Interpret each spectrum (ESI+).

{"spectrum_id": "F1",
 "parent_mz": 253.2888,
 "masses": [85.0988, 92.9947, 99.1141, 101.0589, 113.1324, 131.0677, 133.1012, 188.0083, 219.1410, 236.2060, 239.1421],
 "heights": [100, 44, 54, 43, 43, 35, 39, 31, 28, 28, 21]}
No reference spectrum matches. No formula scored well. Small ions: 113.1324 C8H17+. Elutes at 1.0 min.

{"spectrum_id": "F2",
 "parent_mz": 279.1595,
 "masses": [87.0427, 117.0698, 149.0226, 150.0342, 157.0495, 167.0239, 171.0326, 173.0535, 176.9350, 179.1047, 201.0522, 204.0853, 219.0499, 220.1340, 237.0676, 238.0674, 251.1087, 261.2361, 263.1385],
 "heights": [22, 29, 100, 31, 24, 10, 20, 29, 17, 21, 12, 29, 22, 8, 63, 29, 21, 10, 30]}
C16H23O4+; most likely C16H22O4 as [M+H]+. No structure assigned. Some main peaks are unassigned, so the spectrum may be mixed. Elutes at 1.2 min.

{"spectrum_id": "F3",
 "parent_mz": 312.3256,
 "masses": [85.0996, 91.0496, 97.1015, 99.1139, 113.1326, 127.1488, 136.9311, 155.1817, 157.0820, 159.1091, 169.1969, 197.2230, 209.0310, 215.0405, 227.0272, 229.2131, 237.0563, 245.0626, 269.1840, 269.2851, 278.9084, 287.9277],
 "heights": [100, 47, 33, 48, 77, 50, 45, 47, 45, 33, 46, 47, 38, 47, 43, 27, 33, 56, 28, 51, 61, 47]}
Best ion formula, uncertain: C20H42NO+. Some main peaks are unassigned, so the spectrum may be mixed. Elutes at 1.3 min.

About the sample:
Species named by the depositors: Homo sapiens
MS platform: maXis
Preparation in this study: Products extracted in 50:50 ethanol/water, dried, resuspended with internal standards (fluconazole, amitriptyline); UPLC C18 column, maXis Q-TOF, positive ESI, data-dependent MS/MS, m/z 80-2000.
Study design: Personal beauty products brought in by volunteers were analysed by LC-MS/MS to catalogue ingredients that later appear on skin. The products were sampled before the study (T0) and when volunteers returned to their normal routine (weeks 7-9). Each run is one product from one volunteer.
Run details: material: personal beauty product; method: UPLC-Q-TOF maXis positive mode
Title: Personal Beauty products used during T0 and T7-T9
